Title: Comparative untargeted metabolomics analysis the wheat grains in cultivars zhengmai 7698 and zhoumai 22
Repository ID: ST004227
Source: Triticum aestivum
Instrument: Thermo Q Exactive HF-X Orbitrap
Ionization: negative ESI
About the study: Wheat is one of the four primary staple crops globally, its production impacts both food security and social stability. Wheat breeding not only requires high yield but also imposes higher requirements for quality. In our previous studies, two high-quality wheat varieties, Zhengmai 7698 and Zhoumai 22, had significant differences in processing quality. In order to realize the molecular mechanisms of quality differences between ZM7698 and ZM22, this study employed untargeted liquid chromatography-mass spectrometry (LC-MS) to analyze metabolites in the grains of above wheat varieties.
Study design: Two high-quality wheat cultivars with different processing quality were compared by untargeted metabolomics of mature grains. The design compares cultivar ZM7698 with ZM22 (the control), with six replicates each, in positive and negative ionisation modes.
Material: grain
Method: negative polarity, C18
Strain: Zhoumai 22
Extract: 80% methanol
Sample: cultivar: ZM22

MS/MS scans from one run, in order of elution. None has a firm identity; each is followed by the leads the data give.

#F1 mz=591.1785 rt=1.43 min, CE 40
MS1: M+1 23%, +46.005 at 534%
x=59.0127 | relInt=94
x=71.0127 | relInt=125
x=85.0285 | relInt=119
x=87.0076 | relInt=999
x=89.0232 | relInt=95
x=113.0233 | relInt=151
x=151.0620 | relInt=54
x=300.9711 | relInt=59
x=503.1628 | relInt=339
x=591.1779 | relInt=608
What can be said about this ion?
No annotation.

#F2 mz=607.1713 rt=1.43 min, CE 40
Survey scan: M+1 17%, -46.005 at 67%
x=59.0132 | relInt=569 | label=C2H3O2-
x=78.9587 | relInt=135
x=103.0027 | relInt=999 | label=C3H3O4-
x=103.9033 | relInt=127
x=177.8459 | relInt=132
x=212.8021 | relInt=144
x=300.9787 | relInt=700
x=312.2066 | relInt=127
Best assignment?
Ion formula probably C21H35O20-. Another ion of the same compound would help confirm this. Confidence 0.69.

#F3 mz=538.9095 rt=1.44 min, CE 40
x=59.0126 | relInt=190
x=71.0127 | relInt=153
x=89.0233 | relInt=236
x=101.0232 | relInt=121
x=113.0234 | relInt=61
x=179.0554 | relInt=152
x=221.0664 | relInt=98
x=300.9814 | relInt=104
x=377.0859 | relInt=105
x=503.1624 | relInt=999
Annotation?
No confident match or formula. The spectrum may be mixed.
